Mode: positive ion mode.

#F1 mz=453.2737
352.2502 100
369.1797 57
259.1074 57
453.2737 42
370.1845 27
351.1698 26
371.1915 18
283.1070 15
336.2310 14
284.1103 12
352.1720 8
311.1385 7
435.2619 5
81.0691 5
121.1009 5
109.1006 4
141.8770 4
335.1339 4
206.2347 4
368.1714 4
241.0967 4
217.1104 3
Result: Small ions: 81.0691 C6H9+. Candidate ion formulas, none certain: C27H37N2O4+ 0.26. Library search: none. tR 596 s.

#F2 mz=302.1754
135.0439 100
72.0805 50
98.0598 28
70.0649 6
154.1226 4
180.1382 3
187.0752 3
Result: Tentatively Piperamide-C7:1, O=C(CCCCC=Cc1ccc2c(c1)OCO2)N1CCCC1 (C18H23NO3, [M+H]+). Likely class: Benzodioxoles. Estimated probability 0.58. tR 599 s.
Possible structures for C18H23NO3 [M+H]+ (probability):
Piperamide-C7:1, O=C(CCCCC=Cc1ccc2c(c1)OCO2)N1CCCC1 (58%)
CC(=CCC(=O)N1CCCC1)CCc1ccc2c(c1)OCO2 (in silico) (3%)
none of these (39%)
Fragment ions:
70.0649: C4H8N+
72.0805: C4H10N+
98.0598: C5H8NO+
135.0439: C8H7O2+

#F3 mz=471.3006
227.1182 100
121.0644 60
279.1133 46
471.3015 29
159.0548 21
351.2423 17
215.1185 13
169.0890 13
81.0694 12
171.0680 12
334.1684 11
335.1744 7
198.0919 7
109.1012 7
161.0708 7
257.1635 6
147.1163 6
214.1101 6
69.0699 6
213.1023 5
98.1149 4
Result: Small ions: 147.1163 C11H15+, 121.0644 C8H9O+, 109.1012 C8H13+, 81.0694 C6H9+, 69.0699 C5H9+. Formula: undetermined. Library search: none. tR 599 s.

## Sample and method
Source: Piper
Acquired on: Orbitrap ID-X
Study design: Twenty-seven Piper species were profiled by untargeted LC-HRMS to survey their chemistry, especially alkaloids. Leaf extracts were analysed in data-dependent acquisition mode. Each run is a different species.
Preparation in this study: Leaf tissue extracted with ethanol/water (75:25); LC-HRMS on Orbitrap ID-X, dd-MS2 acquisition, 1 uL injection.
Sample metadata: material: leaf; extract: ethanol/water 75:25; method: LC-HRMS Orbitrap ID-X, dd-MS2, 1 uL injection
Project: Piper Plants LC-HRMS Screening
Tags: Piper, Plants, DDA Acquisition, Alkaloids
